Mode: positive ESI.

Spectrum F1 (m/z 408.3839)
57.0704:4%
60.0449:6% <C2H6NO+>
71.0859:6% <C5H11+>
74.0604:19% <C3H8NO+>
85.1014:3%
90.9767:3%
95.0856:2%
109.1013:3%
130.1230:100% <C7H16NO+>
131.1264:5%
179.1797:3%
241.2163:45% <C15H29O2+ (loss of C11H21N)>
242.2196:8%
341.2065:10%
408.3841:10% <precursor>
-> Tentative composition C26H50NO2+. (p = 0.89). Elutes at 350 s.

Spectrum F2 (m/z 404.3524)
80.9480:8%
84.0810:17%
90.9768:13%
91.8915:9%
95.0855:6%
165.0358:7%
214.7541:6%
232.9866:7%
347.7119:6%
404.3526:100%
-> Tentative composition C26H46NO2+. Elutes at 320 s.

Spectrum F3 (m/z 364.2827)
57.0703:5% <C4H9+>
71.0857:6% <C5H11+>
81.0701:5% <C6H9+>
85.1012:5% <C6H13+>
89.0598:9%
90.9767:18%
95.0857:7% <C7H11+>
97.1013:5% <C7H13+>
101.0782:4%
109.1014:9% <C8H13+>
123.0808:6% <C8H11O+>
123.1171:11% <C9H15+>
137.0598:5% <C8H9O2+>
149.0028:5%
151.1808:4%
154.1776:4%
179.1799:6% <C13H23+ (loss of C7H16NNaO3)>
241.2163:91% <C15H29O2+ (loss of C5H10NNaO)>
242.2197:12%
243.0071:5%
243.0995:5%
364.2822:100% <precursor>
-> A weak lead: Cer 20:1;O2, C20H39NO3, [M+Na]+. Another ion of the same compound would help confirm this. (p = 0.66). Elutes at 350 s.

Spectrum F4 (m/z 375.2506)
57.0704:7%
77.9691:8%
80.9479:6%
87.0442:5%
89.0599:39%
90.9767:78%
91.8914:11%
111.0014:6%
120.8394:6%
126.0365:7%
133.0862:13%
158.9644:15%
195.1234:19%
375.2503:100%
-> Tentative composition C21H36NaO4+. Another ion of the same compound would help confirm this. Elutes at 385 s.

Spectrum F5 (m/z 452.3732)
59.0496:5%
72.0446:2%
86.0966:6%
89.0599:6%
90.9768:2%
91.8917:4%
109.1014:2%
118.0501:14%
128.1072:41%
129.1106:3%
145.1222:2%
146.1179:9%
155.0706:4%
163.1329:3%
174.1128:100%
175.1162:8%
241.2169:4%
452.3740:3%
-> Formula candidates: C27H50NO4+ 0.80. Under C27H50NO4+: main product ions: 241.2169 C15H29O2+, 174.1128 C8H16NO3+, 146.1179 C7H16NO2+, 128.1072 C7H14NO+, 118.0501 C4H8NO3+, 86.0966 C5H12N+, 59.0496 C3H7O+. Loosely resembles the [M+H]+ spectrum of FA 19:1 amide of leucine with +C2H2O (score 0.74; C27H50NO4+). Elutes at 336 s.

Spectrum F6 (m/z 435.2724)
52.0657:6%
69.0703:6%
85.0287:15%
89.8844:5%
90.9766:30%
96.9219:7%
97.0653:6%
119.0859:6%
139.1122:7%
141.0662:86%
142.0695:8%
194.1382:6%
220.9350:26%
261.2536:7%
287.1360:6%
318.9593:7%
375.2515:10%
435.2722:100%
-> Tentative composition C23H40NaO6+. This scan alone may not settle the call. Elutes at 295 s.

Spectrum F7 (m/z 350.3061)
57.0704:5% <C4H9+>
67.0524:4%
71.9882:7%
74.0603:49% <C3H8NO+>
76.9959:5%
89.0598:11%
90.9768:21%
121.1012:6% <C9H13+>
123.1173:7% <C9H15+>
142.1297:5%
151.0759:8% <C9H11O2+ (loss of C13H29N)>
161.1328:6% <C12H17+ (loss of C10H23NO2)>
165.9698:6%
185.1537:15% <C11H21O2+ (loss of C11H19N)>
191.1065:8% <C12H15O2+ (loss of C10H25N)>
191.8899:6%
206.2191:5%
282.9039:8%
291.0656:6%
333.3399:6%
350.3055:100% <precursor>
-> Tentative composition C22H40NO2+. (p = 0.84). Elutes at 289 s.

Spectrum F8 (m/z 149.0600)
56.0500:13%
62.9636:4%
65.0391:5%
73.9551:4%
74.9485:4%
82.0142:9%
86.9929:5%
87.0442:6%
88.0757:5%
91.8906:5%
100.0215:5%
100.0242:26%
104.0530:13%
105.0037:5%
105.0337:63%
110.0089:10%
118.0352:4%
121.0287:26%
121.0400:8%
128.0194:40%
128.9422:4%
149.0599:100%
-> Likely formula C9H8O2 ([M+H]+, ion C9H9O2+). Elutes at 347 s.

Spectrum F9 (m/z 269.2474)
57.0705:23% <C4H9+>
60.0449:17%
69.0703:67% <C5H9+>
71.0860:11% <C5H11+ (loss of C12H22O2)>
81.0701:19% <C6H9+ (loss of C11H24O2)>
83.0857:44% <C6H11+ (loss of C11H22O2)>
95.0857:29% <C7H11+ (loss of C10H22O2)>
97.1014:23% <C7H13+ (loss of C10H20O2)>
107.0859:13% <C8H11+ (loss of C9H22O2)>
109.1014:55% <C8H13+ (loss of C9H20O2)>
111.1173:21% <C8H15+ (loss of C9H18O2)>
121.1014:18% <C9H13+ (loss of C8H20O2)>
123.1171:46% <C9H15+ (loss of C8H18O2)>
127.1120:13% <C8H15O+ (loss of C9H18O)>
135.0034:15%
135.1172:12% <C10H15+ (loss of C7H18O2)>
137.1331:29% <C10H17+ (loss of C7H16O2)>
149.1329:17%
163.1486:14%
191.1802:12% <C14H23+ (loss of C3H10O2)>
228.2324:100%
229.2360:22%
-> The ion is C17H33O2+. (p = 1.00). Elutes at 344 s.

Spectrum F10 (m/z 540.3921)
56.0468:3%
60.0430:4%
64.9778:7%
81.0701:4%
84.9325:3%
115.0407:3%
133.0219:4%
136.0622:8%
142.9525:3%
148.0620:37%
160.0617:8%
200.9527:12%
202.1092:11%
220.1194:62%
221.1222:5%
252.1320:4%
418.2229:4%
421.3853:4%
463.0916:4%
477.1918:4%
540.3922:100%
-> Small ions: 148.0620 C6H6N5+, 136.0622 C5H6N5+, 81.0701 C6H9+. Elutes at 323 s.

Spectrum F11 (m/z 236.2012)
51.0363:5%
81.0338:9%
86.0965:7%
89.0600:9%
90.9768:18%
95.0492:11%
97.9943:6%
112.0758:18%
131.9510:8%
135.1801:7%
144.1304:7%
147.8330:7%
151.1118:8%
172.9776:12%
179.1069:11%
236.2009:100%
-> Tentative composition C15H26NO+. Elutes at 328 s.

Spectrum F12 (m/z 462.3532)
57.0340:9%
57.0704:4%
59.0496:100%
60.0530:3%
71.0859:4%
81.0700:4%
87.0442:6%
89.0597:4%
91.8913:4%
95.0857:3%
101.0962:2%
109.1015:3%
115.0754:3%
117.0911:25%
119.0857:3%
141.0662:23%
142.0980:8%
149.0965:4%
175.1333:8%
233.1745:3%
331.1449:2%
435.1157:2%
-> Small ions: 142.0980 C6H12N3O+, 141.0662 C6H9N2O2+, 117.0911 C6H13O2+, 87.0442 C4H7O2+, 59.0496 C3H7O+, 57.0340 C3H5O+. Elutes at 338 s.

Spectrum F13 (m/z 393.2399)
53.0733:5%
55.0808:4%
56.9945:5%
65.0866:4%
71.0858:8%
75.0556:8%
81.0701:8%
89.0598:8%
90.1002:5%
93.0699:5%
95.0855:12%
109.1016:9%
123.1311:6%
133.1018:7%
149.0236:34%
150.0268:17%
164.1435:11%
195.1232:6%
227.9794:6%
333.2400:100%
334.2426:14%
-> Tentative composition C24H34NaO3+. This scan alone may not settle the call. Elutes at 301 s.

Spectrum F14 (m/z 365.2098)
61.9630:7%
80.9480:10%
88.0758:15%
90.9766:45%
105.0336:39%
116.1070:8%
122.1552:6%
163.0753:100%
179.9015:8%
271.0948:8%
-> Small ions: 116.1070 C6H14NO+, 88.0758 C4H10NO+. Elutes at 319 s.

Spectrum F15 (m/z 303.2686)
55.0548:21% <C4H7+>
57.0704:14% <C4H9+>
67.0546:19% <C5H7+>
69.0702:30% <C5H9+>
79.0545:14% <C6H7+>
81.0337:53% <C5H5O+>
81.0701:24% <C6H9+>
83.0857:23% <C6H11+>
90.9767:100%
91.0542:12% <C7H7+>
93.0699:17% <C7H9+>
95.0855:29% <C7H11+>
97.1012:17% <C7H13+>
105.0700:14% <C8H9+ (loss of C13H26O)>
107.0857:12% <C8H11+ (loss of C13H24O)>
119.0857:18% <C9H11+ (loss of C12H24O)>
121.0649:14% <C8H9O+ (loss of C13H26)>
121.1015:17% <C9H13+ (loss of C12H22O)>
123.0806:12% <C8H11O+ (loss of C13H24)>
133.1016:17% <C10H13+ (loss of C11H22O)>
135.1170:14% <C10H15+ (loss of C11H20O)>
303.2685:26% <precursor>
-> The ion is C21H35O+. (p = 1.00). Elutes at 404 s.
Ranked candidates for C21H34O [M+H]+: 2-[(8Z,11Z)-heptadeca-8,11-dienyl]furan, CCCCCC=CCC=CCCCCCCCc1ccco1, p=11% | not listed, p=89%

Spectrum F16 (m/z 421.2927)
91.8908:7%
95.0856:6% <C7H11+>
97.0651:5% <C6H9O+>
104.0560:4%
149.0968:6% <C10H13O+>
183.1576:4%
232.0525:4%
234.8883:5%
241.2168:21% <C15H29O2+ (loss of C8H13NaO3)>
258.8139:5%
311.1554:5%
316.8141:5%
355.3480:6%
361.2713:19% <C21H38NaO3+ (loss of C2H4O2)>
362.2732:5%
421.2928:100% <precursor>
-> Likely formula C23H42O5 ([M+Na]+, ion C23H42NaO5+). This scan alone may not settle the call. (p = 0.91). Elutes at 345 s.

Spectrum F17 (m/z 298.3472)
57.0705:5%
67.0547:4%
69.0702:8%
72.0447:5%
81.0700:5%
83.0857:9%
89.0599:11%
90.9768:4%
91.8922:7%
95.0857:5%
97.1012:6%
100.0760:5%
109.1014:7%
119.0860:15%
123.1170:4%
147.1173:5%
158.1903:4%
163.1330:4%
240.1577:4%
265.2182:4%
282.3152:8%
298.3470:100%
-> Tentative composition C20H44N+. Elutes at 335 s.

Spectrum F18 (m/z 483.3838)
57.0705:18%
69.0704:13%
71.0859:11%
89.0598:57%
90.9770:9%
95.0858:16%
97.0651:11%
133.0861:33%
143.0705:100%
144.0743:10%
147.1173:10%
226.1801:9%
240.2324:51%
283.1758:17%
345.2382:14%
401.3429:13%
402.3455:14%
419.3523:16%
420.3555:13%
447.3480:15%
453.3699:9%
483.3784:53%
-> Small ions: 147.1173 C11H15+, 143.0705 C7H11O3+, 133.0861 C6H13O3+, 97.0651 C6H9O+, 95.0858 C7H11+, 89.0598 C4H9O2+, 71.0859 C5H11+, 69.0704 C5H9+, 57.0705 C4H9+. Possible markers: 133.0861 (polyethylene glycol unit), 89.0598 (polyethylene glycol unit). Elutes at 402 s.

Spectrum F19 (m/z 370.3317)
60.0449:10% <C2H6NO+>
67.0546:4% <C5H7+>
69.0702:6% <C5H9+>
70.0655:4%
81.0701:7% <C6H9+>
82.0655:6% <C5H8N+>
83.0858:4%
88.0758:6% <C4H10NO+>
90.9767:14%
93.0700:3%
95.0857:6% <C7H11+>
97.1013:3%
98.9191:4%
102.0916:11% <C5H12NO+>
109.1014:6% <C8H13+>
252.2688:20% <C17H34N+ (loss of C5H10O3)>
264.2689:100% <C18H34N+ (loss of C4H10O3)>
265.2722:18%
270.2794:15% <C17H36NO+ (loss of C5H8O2)>
282.2792:7% <C18H36NO+ (loss of C4H8O2)>
352.3211:4%
354.3372:42%
-> A weak lead: Cer 22:1;O2, C22H43NO3, [M+H]+. (p = 0.61). Elutes at 375 s.

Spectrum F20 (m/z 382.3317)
59.8868:4%
64.9777:8%
86.0601:41% <C4H8NO+>
89.0600:5%
90.9768:15%
93.0701:5% <C7H9+>
104.0707:100% <C4H10NO2+>
109.1015:6% <C8H13+>
121.1015:7% <C9H13+>
123.0800:5% <C8H11O+>
151.1290:6%
156.9744:6%
220.0557:6%
237.1699:6%
317.2472:10%
376.3294:6%
382.3319:7% <precursor>
-> Likely formula C23H43NO3 ([M+H]+, ion C23H44NO3+). (p = 0.77). Elutes at 311 s.

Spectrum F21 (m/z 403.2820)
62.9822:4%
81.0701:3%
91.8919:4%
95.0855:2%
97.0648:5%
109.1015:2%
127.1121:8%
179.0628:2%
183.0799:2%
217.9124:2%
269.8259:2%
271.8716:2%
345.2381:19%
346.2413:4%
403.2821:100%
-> Small ions: 127.1121 C8H15O+, 109.1015 C8H13+, 97.0648 C6H9O+, 95.0855 C7H11+, 81.0701 C6H9+. Elutes at 402 s.

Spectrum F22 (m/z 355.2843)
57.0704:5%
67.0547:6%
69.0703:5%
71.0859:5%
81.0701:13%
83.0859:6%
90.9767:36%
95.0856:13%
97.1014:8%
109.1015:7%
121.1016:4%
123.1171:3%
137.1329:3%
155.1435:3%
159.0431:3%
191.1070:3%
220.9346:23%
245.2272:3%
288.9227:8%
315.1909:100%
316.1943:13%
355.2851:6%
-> Tentative composition C21H39O4+. Some main peaks are unassigned, so the spectrum may be mixed. Elutes at 348 s.

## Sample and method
Species: Homo sapiens
Acquired on: Q Exactive
Study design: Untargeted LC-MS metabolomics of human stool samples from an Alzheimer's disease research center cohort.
This injection: material: stool
Study: U19 Stanford ADRC Samples
Keywords: metabolomics, stool samples
